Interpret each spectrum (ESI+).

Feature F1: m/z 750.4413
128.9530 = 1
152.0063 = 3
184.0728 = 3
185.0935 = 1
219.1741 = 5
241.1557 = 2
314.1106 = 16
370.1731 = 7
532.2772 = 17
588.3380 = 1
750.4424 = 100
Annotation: Ion C44H61N3NaO6+, likely [M+Na]+ of C44H61N3O6; structure open. Estimated probability 0.86. RT = 32.3 min.
Possible structures for C44H61N3O6 [M+Na]+ (probability): CC(C)(C)c1cc(Cn2c(=O)n(Cc3cc(C(C)(C)C)c(O)c(C(C)(C)C)c3)c(=O)n(Cc3cc(C(C)(C)C)c(O)c(C(C)(C)C)c3)c2=O)ccc1O, p=0.24 | CCCCc1cc(O)ccc1Cn1c(=O)n(Cc2cc(CCCC)c(O)c(CCCC)c2)c(=O)n(Cc2cc(CCCC)c(O)c(CCCC)c2)c1=O, p=0.03 | none of these, p=0.73
Assigned peaks: m/z 152.0063 C3H3N3NaO3+ | m/z 184.0728 C10H11NNaO+ | m/z 185.0935 C11H14NaO+ | m/z 219.1741 C15H23O+ | m/z 241.1557 C15H22NaO+ | m/z 314.1106 C14H17N3NaO4+ | m/z 370.1731 C18H25N3NaO4+ | m/z 532.2772 C29H39N3NaO5+ | m/z 588.3380 C33H47N3NaO5+ | m/z 750.4424 precursor

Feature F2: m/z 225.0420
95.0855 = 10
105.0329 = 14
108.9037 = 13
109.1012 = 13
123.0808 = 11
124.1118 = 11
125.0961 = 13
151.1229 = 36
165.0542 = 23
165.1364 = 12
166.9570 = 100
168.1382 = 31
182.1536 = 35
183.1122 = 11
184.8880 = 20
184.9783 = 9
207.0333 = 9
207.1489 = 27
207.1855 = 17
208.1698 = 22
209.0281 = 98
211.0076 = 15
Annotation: No confident match or formula. RT = 34.1 min

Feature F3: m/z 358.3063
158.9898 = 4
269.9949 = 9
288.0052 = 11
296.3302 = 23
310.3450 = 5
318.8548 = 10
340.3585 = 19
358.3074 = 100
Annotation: The ion is C22H41NNaO+. Another ion of the same compound would help confirm this. RT = 32.0 min

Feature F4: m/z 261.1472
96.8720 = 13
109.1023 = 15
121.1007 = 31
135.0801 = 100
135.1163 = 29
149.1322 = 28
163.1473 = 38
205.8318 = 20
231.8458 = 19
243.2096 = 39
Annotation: Ion formula probably C16H21O3+. Estimated probability 0.81. RT = 32.5 min.
Assigned peaks: m/z 121.1007 C9H13+ | m/z 135.0801 C9H11O+ | m/z 135.1163 C10H15+ | m/z 149.1322 C11H17+ | m/z 163.1473 C12H19+ (loss of C4H2O3)

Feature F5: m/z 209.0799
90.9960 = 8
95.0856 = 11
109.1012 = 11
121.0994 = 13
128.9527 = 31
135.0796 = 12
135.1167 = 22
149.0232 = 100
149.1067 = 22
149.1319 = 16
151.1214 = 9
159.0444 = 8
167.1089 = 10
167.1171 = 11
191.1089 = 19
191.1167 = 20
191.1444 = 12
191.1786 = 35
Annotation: Ion formula probably C11H13O4+. RT = 32.7 min

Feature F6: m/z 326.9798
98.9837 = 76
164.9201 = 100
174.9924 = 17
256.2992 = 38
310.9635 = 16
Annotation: Likely inorganic or metal-containing ion. Estimated probability 0.65. RT = 31.1 min

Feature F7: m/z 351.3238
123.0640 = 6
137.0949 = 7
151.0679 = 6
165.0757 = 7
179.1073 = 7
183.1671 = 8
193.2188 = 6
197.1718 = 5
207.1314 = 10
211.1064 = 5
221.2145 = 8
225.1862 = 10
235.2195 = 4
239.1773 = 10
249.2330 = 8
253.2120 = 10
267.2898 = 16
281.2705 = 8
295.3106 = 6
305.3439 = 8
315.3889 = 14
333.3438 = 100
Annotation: The ion is C23H43O2+. A better scan would help confirm this. Some main peaks are unassigned, so the spectrum may be mixed. RT = 34.2 min

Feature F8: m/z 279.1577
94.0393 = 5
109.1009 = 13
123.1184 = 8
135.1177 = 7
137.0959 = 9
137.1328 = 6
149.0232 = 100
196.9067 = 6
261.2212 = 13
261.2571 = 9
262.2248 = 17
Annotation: Ion C16H23O4+, likely [M+H]+ of C16H22O4; structure open. Likely class: Benzene and substituted derivatives. A better scan would help confirm this. Estimated probability 0.76. RT = 32.4 min.
Possible structures for C16H22O4 [M+H]+ (probability): Dibutyl phthalate, CCCCOC(=O)c1ccccc1C(=O)OCCCC, p=0.12 | Diisobutyl phthalate, CC(C)COC(=O)c1ccccc1C(=O)OCC(C)C, p=0.04 | none of these, p=0.84
Assigned peaks: m/z 109.1009 C8H13+ | m/z 137.0959 C9H13O+ | m/z 137.1328 C10H17+ | m/z 149.0232 C8H5O3+

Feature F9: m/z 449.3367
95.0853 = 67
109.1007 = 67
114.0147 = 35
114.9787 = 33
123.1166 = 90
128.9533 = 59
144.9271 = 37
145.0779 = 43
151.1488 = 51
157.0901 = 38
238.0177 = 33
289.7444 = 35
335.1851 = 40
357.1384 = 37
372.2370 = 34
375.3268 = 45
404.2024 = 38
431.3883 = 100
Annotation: Ion formula probably C26H45N2O4+. A better scan would help confirm this. RT = 33.3 min

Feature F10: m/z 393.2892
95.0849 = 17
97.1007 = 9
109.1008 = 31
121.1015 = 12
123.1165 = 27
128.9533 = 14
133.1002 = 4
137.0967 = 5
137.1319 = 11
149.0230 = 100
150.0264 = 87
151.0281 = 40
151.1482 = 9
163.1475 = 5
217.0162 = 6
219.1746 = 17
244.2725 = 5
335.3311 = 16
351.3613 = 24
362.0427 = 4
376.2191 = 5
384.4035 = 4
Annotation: By mass alone: 151.1482 C11H19+, 137.1319 C10H17+, 123.1165 C9H15+, 121.1015 C9H13+, 109.1008 C8H13+, 97.1007 C7H13+, 95.0849 C7H11+. RT = 32.4 min

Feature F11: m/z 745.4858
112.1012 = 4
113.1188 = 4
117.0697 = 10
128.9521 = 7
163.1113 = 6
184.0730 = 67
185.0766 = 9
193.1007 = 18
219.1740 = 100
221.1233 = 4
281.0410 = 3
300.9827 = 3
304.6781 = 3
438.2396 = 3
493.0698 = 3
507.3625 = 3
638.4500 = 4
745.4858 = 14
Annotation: By mass alone: 163.1113 C11H15O+, 117.0697 C9H9+. Ranked ion formulas (unconfirmed): C35H75N2O10P2+ (82% of fragment height). RT = 32.3 min

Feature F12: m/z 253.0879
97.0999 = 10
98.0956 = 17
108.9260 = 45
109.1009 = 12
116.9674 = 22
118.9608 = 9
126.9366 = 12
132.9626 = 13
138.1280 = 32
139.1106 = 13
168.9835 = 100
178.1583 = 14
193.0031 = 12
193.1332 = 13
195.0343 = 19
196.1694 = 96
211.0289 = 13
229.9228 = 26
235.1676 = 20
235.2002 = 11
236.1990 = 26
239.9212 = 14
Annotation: By mass alone: 109.1009 C8H13+. RT = 31.9 min

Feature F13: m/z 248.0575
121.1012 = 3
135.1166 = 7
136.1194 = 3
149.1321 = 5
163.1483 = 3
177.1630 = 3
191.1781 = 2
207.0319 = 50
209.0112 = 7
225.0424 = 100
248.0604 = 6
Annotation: Likely siloxane background ion. Estimated probability 0.95. RT = 31.0 min

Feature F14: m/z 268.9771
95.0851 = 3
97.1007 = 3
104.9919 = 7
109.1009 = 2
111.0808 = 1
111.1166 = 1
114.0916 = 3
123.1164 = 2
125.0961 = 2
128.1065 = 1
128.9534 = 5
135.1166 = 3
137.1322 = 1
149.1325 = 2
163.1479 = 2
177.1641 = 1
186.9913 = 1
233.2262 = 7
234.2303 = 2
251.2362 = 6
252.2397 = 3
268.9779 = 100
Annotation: No annotation. RT = 33.7 min

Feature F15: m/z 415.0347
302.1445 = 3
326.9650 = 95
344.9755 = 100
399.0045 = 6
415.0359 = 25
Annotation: Likely inorganic or metal-containing ion. Estimated probability 0.80. RT = 33.7 min

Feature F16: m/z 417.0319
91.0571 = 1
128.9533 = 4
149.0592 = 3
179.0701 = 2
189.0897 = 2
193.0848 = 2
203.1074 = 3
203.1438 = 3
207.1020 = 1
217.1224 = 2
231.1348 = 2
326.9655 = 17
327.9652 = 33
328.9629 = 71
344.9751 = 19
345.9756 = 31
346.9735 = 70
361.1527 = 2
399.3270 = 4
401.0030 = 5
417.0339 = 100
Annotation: Likely inorganic or metal-containing ion. Estimated probability 0.80. RT = 34.1 min

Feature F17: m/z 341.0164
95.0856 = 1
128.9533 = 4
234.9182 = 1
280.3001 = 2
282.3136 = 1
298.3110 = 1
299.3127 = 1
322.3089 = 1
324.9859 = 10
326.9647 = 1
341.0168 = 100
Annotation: Likely inorganic or metal-containing ion. Estimated probability 0.80. RT = 34.1 min

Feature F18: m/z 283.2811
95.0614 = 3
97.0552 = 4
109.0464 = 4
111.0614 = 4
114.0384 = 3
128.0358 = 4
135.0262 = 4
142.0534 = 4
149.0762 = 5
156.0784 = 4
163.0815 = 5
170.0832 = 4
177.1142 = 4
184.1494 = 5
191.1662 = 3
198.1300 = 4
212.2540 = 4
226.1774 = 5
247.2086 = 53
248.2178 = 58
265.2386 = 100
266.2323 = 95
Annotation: Ion formula probably C18H36NO+. What was isolated is the M+1 isotope of that ion. RT = 33.9 min

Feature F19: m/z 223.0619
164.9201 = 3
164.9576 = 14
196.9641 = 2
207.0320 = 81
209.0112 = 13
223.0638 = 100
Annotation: Likely siloxane background ion. Estimated probability 0.95. RT = 34.1 min

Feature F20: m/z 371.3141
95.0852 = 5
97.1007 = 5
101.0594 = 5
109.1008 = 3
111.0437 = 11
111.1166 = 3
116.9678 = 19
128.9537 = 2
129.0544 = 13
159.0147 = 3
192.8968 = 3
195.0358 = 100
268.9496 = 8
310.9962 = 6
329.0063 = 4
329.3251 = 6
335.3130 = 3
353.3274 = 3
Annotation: The ion is C22H43O4+. A better scan would help confirm this. Some main peaks are unassigned, so the spectrum may be mixed. RT = 33.4 min

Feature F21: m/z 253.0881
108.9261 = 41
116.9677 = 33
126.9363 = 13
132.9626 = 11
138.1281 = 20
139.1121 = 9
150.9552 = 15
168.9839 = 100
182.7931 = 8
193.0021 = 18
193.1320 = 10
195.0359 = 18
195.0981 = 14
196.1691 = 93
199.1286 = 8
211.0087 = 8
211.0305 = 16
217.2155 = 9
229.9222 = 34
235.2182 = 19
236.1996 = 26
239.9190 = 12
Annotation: By mass alone: 139.1121 C9H15O+. RT = 33.1 min

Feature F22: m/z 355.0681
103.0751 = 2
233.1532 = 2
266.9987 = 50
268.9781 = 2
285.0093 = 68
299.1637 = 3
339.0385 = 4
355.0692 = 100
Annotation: Likely siloxane background ion. Estimated probability 0.95. RT = 31.5 min

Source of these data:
Organism or sample type: Homo sapiens
Instrument: LTQ Orbitrap Velos
Method: lipidomics, positive mode
Time: 24 hours
Treatment: mock infection
Material: Calu-3 2B4 cells
Study: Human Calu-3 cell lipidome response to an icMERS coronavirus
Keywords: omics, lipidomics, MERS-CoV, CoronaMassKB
